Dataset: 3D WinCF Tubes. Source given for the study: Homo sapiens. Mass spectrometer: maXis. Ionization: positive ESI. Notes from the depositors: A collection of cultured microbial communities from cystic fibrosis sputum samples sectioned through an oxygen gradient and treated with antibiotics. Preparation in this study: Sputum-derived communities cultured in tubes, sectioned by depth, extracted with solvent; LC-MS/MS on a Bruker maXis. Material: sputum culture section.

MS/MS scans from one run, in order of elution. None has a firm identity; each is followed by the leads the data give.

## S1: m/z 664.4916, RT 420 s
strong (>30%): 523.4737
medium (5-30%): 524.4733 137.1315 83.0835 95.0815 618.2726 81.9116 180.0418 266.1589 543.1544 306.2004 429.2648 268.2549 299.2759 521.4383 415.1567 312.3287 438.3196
Likely the lipid PE 30:0 (C35H70NO8P, [M+H]+).

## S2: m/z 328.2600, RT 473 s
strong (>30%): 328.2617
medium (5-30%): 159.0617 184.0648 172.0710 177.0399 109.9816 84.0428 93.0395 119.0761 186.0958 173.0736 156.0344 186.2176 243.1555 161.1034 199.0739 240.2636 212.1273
Best ion formula, uncertain: C22H34NO+. A better scan would help confirm this. Much of the strong signal is not assigned to this ion.

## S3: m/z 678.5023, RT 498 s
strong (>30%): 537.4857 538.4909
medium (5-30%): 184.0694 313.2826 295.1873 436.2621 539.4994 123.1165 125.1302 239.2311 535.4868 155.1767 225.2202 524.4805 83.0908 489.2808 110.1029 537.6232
Best ion formula, uncertain: C36H73NO8P+.
Fragment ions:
  539.4994 = C34H67O4+
  537.4857 = C34H65O4+
  295.1873 = C17H27O4+
  225.2202 = C15H29O+
  123.1165 = C9H15+

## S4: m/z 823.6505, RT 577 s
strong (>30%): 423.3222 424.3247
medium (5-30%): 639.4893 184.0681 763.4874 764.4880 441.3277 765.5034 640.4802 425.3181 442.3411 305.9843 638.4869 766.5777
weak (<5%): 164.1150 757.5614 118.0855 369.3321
Best ion formula, uncertain: C54H88NaO4+. A better scan would help confirm this. Much of the strong signal is not assigned to this ion.
